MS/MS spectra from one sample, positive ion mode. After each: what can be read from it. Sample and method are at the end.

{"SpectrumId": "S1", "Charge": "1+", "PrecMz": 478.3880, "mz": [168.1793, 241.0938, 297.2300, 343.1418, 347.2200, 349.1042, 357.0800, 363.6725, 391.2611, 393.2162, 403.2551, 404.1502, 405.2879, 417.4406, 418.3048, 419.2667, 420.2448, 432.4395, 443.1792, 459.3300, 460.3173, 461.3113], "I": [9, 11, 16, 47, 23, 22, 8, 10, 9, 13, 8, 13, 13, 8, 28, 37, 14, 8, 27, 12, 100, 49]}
Tentative composition C29H52NO4+. Much of the strong signal is not assigned to this ion. Elutes at 1716 s.

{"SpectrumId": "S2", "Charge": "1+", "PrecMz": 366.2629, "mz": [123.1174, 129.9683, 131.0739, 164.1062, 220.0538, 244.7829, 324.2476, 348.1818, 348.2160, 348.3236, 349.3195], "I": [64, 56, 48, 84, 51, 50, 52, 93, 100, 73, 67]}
Tentative composition C21H36NO4+. A better scan would help confirm this. Elutes at 1716 s.

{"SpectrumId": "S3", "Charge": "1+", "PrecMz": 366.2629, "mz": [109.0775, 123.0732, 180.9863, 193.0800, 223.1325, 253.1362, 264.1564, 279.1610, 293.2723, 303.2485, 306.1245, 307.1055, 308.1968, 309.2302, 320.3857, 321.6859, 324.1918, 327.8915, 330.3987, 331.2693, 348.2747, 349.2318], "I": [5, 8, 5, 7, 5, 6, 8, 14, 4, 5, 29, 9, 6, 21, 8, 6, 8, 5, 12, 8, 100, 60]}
Tentative composition C21H36NO4+. A better scan would help confirm this. Much of the strong signal is not assigned to this ion. Elutes at 1717 s.

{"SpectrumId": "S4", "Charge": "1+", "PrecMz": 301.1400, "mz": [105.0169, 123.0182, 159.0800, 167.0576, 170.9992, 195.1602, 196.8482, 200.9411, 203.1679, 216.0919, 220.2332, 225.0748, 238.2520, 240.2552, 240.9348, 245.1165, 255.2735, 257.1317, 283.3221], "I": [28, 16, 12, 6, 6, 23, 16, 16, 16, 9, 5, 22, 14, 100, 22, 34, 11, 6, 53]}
The ion is C16H22NaO4+. A better scan would help confirm this. Elutes at 1735 s.

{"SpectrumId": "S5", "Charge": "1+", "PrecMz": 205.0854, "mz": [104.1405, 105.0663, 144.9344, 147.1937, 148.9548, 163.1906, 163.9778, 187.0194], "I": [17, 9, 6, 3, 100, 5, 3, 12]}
The ion is C12H13O3+. A better scan would help confirm this. Much of the strong signal is not assigned to this ion. Elutes at 1736 s.

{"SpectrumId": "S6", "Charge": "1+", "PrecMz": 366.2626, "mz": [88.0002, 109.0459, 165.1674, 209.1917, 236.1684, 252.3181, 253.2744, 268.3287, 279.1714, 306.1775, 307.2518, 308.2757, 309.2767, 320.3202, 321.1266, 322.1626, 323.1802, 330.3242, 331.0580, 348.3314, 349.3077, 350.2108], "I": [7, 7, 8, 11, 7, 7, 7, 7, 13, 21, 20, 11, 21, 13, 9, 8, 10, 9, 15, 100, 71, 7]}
Tentative composition C21H36NO4+. Much of the strong signal is not assigned to this ion. Elutes at 1745 s.

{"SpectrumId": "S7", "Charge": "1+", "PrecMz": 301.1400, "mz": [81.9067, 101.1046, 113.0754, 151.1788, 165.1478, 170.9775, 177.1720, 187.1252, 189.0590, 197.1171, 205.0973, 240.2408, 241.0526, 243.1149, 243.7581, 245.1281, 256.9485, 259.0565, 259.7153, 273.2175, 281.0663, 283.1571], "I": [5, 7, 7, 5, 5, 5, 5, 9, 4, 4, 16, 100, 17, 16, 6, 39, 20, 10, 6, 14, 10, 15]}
Tentative composition C16H22NaO4+. A better scan would help confirm this. Elutes at 1750 s.

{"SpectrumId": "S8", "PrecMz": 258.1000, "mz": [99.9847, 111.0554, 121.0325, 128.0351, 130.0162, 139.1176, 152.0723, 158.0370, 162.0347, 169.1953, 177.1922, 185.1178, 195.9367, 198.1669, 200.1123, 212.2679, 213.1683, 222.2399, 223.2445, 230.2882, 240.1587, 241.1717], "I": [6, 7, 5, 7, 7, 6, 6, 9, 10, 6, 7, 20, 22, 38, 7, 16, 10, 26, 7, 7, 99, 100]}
Fragments with one fitting formula: 111.0554 C5H7N2O+. No formula scored well. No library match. Elutes at 1762 s.

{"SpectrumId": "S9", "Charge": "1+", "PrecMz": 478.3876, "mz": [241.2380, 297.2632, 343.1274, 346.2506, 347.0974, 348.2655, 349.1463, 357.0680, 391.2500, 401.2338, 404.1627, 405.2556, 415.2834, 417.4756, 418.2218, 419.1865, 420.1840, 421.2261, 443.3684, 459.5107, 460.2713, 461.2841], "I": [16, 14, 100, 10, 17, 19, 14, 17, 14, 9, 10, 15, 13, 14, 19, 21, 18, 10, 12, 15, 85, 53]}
Tentative composition C29H52NO4+. A better scan would help confirm this. Much of the strong signal is not assigned to this ion. Elutes at 1774 s.

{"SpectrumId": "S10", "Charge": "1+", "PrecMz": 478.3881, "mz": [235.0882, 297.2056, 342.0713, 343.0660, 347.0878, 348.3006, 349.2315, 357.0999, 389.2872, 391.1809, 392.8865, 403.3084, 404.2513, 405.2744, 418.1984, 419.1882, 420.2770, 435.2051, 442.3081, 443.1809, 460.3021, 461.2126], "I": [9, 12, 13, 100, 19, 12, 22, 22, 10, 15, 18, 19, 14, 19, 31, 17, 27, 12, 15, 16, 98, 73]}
Tentative composition C29H52NO4+. A better scan would help confirm this. Much of the strong signal is not assigned to this ion. Elutes at 1787 s.

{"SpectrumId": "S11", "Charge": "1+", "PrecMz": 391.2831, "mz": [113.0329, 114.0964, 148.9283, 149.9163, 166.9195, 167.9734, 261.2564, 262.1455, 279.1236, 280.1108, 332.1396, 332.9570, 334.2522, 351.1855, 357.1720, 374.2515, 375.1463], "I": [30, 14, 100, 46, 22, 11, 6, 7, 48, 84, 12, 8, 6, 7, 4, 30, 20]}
Tentative composition C24H39O4+. A better scan would help confirm this. Much of the strong signal is not assigned to this ion. Elutes at 1799 s.

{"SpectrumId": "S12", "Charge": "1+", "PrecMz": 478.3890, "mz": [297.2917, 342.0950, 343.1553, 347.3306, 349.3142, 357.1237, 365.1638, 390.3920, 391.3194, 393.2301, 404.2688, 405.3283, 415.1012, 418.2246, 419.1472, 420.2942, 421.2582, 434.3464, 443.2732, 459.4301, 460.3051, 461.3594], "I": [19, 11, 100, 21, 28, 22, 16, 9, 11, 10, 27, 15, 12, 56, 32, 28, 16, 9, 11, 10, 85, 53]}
Tentative composition C29H52NO4+. A better scan would help confirm this. Much of the strong signal is not assigned to this ion. Elutes at 1801 s.

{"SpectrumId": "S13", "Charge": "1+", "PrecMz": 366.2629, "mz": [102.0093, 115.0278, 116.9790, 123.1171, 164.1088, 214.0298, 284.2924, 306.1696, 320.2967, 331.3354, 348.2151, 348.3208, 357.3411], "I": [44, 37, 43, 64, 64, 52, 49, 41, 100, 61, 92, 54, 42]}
Tentative composition C21H36NO4+. A better scan would help confirm this. Elutes at 1802 s.

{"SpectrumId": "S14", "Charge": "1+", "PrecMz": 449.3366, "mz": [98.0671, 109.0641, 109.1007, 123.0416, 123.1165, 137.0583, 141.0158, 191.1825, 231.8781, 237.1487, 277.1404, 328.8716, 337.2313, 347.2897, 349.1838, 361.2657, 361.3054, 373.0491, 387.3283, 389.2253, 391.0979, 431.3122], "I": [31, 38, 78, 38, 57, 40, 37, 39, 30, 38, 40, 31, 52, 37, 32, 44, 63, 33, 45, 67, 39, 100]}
Tentative composition C26H45N2O4+. A better scan would help confirm this. Elutes at 1830 s.

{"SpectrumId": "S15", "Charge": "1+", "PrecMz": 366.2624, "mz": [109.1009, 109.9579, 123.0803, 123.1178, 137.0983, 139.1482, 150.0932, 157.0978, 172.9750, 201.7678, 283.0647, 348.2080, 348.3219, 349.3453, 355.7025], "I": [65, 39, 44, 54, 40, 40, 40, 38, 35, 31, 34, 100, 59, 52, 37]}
Tentative composition C21H36NO4+. A better scan would help confirm this. Elutes at 1842 s.

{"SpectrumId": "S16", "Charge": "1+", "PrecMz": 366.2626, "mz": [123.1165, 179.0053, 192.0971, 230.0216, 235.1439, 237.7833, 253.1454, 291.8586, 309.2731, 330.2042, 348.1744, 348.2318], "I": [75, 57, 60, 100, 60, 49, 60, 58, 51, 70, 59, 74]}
Tentative composition C21H36NO4+. A better scan would help confirm this. Elutes at 1857 s.

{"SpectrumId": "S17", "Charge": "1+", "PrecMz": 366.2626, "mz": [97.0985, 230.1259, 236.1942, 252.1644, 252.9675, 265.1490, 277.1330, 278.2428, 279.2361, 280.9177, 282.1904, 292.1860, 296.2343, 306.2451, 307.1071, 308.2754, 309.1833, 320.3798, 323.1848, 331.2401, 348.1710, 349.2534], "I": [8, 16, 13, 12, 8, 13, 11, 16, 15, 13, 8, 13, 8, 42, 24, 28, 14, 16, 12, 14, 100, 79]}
Tentative composition C21H36NO4+. A better scan would help confirm this. Much of the strong signal is not assigned to this ion. Elutes at 1858 s.

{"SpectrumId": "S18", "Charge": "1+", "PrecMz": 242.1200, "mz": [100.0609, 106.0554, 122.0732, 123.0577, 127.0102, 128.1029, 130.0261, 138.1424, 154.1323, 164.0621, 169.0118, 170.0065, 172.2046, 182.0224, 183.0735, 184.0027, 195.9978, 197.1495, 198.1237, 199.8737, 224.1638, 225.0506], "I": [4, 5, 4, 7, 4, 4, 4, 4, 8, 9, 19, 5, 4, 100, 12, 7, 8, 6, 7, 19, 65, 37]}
Tentative composition C12H20NO2S+. A better scan would help confirm this. Much of the strong signal is not assigned to this ion. Elutes at 1863 s.

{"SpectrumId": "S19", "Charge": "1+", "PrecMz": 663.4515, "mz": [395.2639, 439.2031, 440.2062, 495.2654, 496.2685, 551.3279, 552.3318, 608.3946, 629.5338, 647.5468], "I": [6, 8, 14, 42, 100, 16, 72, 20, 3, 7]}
Likely Tris(2,4-di-tert-butylphenyl)phosphate, CC(C)(C)c1ccc(OP(=O)(Oc2ccc(C(C)(C)C)cc2C(C)(C)C)Oc2ccc(C(C)(C)C)cc2C(C)(C)C)c(C(C)(C)C)c1 (C42H63O4P, [M+H]+). Elutes at 1870 s.

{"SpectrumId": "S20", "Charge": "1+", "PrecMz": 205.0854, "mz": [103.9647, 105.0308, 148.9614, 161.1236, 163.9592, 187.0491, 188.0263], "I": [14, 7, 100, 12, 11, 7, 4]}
Tentative composition C12H13O3+. A better scan would help confirm this. Much of the strong signal is not assigned to this ion. Elutes at 1874 s.

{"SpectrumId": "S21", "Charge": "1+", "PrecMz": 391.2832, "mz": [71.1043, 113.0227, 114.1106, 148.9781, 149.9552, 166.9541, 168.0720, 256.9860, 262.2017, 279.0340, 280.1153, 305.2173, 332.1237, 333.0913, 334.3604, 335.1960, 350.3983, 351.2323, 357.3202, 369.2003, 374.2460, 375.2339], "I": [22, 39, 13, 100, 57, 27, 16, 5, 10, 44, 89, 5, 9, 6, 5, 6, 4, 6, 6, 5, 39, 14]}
Tentative composition C24H39O4+. A better scan would help confirm this. Much of the strong signal is not assigned to this ion. Elutes at 1878 s.

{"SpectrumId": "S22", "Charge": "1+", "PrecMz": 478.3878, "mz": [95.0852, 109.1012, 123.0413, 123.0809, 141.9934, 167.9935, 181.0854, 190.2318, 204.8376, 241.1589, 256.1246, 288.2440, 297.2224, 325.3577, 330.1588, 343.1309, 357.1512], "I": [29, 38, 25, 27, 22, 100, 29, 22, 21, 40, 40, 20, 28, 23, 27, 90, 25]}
Tentative composition C29H52NO4+. A better scan would help confirm this. Elutes at 1882 s.

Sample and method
Acquired on: LTQ Velos ETD
Run type: blank
Method: LC-MS/MS lipidomics positive mode
Study: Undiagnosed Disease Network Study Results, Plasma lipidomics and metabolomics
